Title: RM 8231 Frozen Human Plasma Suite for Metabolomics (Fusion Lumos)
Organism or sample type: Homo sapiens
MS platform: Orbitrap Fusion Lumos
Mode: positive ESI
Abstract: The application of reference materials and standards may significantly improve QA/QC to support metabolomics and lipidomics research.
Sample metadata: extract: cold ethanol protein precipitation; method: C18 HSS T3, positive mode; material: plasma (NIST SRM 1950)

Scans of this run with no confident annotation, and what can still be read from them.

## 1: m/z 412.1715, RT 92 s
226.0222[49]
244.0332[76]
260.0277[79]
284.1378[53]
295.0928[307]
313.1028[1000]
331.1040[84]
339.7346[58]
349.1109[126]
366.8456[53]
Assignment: Best ion formula, uncertain: C21H27NNaO6+. This ion alone may not settle the call.
Annotated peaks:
- 295.0928 C16H16NaO4+
- 313.1028 C16H18NaO5+ (C5H9NO lost)

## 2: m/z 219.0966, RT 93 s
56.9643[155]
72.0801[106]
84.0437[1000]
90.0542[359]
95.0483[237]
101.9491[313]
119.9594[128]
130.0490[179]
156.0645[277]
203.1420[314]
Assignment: Likely CC(NC(=O)CCC(N)C(=O)O)C(=O)O or a close isomer (C8H14N2O5, [M+H]+).
Annotated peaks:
- 72.0801 C4H10N+
- 84.0437 C4H6NO+
- 90.0542 C3H8NO2+
- 95.0483 C6H7O+
- 130.0490 C5H8NO3+ (C3H7NO2 lost)
- 156.0645 C7H10NO3+ (CH5NO2 lost)
Possible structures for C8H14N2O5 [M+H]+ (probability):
- CC(NC(=O)CCC(N)C(=O)O)C(=O)O (0.48)
- not listed (0.52)

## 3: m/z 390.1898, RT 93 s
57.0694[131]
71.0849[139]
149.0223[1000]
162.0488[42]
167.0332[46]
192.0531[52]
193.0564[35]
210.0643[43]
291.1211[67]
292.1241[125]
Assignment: Best ion formula, uncertain: C21H28NO6+.
Annotated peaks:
- 57.0694 C4H9+
- 71.0849 C5H11+
- 149.0223 C8H5O3+
- 167.0332 C8H7O4+
- 291.1211 C16H19O5+ (C5H9NO lost)

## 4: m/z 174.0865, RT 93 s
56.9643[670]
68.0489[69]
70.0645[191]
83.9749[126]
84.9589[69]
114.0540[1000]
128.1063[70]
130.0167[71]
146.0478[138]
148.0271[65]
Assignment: Best ion formula, uncertain: C6H12N3O3+.
Annotated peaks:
- 68.0489 C4H6N+
- 70.0645 C4H8N+
- 114.0540 C5H8NO2+ (CH4N2O lost)
Possible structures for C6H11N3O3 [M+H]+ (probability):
- 2-oxoarginine, N=C(N)NCCCC(=O)C(=O)O (0.33)
- not listed (0.67)

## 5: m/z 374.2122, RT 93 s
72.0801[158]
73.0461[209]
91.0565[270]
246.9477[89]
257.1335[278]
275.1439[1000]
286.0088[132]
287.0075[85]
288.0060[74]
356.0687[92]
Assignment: Candidate ion formulas, none certain: C22H32NO2S+ 0.35. Small ions: 72.0801 C4H10N+.

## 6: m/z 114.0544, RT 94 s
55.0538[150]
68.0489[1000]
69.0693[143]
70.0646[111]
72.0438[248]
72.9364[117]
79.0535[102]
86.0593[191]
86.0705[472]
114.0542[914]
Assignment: Likely formula C5H7NO2 ([M+H]+, ion C5H8NO2+).
Annotated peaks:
- 55.0538 C4H7+ (CHNO2 lost)
- 68.0489 C4H6N+ (CH2O2 lost)
- 70.0646 C4H8N+ (CO2 lost)
- 72.0438 C3H6NO+ (C2H2O lost)
- 86.0593 C4H8NO+ (CO lost)
- 114.0542 C5H8NO2+ precursor

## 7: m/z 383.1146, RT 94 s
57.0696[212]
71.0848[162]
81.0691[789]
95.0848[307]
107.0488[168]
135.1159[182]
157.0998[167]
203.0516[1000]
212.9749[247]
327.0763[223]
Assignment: Mass differences fit C6H12O6 to 203.0516. Small ions: 157.0998 C12H13+, 135.1159 C10H15+, 107.0488 C7H7O+, 95.0848 C7H11+, 81.0691 C6H9+, 71.0848 C5H11+, 57.0696 C4H9+.

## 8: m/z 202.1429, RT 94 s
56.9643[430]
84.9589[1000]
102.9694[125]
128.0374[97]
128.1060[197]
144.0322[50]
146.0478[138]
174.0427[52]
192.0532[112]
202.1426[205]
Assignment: Best ion formula, uncertain: C10H20NO3+. This ion alone may not settle the call. Much of the strong signal is not assigned to this ion.
